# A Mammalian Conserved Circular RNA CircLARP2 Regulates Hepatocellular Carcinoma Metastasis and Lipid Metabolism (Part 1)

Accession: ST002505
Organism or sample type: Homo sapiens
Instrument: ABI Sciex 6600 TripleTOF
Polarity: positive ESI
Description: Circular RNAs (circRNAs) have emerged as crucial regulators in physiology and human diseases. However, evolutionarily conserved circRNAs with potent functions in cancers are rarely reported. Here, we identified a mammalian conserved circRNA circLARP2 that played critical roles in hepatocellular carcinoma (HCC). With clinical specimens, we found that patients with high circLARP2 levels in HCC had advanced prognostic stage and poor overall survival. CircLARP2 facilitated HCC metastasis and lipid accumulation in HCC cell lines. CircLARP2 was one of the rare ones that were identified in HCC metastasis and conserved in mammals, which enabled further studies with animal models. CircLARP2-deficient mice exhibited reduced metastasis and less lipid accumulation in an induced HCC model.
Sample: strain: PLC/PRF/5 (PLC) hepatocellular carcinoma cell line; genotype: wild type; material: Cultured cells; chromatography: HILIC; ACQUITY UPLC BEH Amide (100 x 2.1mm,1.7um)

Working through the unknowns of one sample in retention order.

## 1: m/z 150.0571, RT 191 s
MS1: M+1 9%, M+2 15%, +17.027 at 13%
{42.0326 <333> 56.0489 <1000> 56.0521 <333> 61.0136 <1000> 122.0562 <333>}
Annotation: [M+H]+ of C5H11NO2S, probably Methionine, CSCCC(N)C(=O)O.

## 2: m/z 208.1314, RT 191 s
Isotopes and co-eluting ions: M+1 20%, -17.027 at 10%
{58.0624 <66> 59.0722 <132> 60.0852 <132> 77.0381 <66>(C6H5+) 79.0542 <265>(C6H7+) 92.0339 <66> 93.0722 <66> 103.0532 <1000>(C8H7+) 107.0484 <331>(C7H7O+) 108.0539 <66> 120.0741 <878> 125.0897 <66> 131.0496 <199>(C9H7O+)}
Annotation: Tentative composition C12H18NO2+. The call may need more than this one scan.

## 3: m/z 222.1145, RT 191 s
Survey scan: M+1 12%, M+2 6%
{55.0539 <500>(C4H7+) 56.0510 <750> 59.0463 <250> 59.0581 <250> 61.0114 <1000>(C2H5S+) 61.0169 <250> 74.0581 <250> 83.0811 <250> 98.9761 <500> 104.0528 <500>(C4H10NS+) 104.0614 <500> 110.0644 <500> 123.0113 <500>(C3H7O3S+) 140.0366 <1000>(C3H10NO3S+)}
Annotation: Tentatively CAPS, O=S(=O)(O)CCCNC1CCCCC1 (C9H19NO3S, [M+H]+). Class: Organic sulfonic acids and derivatives. A better scan would help confirm this.
Candidates for C9H19NO3S [M+H]+, with the chance of each: CAPS, O=S(=O)(O)CCCNC1CCCCC1 0.67; other 0.33
